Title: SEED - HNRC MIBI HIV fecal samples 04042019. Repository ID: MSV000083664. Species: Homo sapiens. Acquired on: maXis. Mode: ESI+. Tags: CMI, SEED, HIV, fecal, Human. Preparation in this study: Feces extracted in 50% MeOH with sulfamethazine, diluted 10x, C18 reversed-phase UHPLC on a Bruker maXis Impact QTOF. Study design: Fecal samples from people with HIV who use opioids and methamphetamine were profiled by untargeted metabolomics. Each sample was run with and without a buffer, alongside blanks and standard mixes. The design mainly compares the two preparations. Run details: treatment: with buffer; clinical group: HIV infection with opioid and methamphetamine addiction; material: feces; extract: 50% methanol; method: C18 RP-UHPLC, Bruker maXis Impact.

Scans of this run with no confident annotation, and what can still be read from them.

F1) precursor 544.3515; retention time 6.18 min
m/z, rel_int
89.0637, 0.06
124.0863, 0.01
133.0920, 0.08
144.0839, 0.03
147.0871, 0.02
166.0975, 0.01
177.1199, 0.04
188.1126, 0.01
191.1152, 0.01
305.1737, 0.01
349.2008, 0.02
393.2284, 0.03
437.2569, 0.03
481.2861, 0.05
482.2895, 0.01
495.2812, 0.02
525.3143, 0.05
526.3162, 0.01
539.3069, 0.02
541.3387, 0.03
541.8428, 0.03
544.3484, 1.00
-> Low-mass fragments fit 124.0863 C6H10N3+. No formula scored well. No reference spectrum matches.

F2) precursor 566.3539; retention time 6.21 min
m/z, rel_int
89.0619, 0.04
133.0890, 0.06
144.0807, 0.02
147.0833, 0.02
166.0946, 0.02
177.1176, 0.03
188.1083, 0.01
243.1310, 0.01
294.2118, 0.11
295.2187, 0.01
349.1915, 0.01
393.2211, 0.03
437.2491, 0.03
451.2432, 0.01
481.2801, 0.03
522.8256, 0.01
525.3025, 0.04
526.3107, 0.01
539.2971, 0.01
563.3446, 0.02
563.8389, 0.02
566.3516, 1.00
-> Low-mass fragments fit 144.0807 C10H10N+. No formula scored well. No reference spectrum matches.

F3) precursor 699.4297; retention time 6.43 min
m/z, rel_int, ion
311.1319, 0.02, C12H23O9+
696.3900, 0.02, 
699.4272, 1.00, C35H64NaO12+ precursor
-> Likely formula C35H64O12 ([M+Na]+, ion C35H64NaO12+). Another ion of the same compound would help confirm this. Estimated probability 0.89.
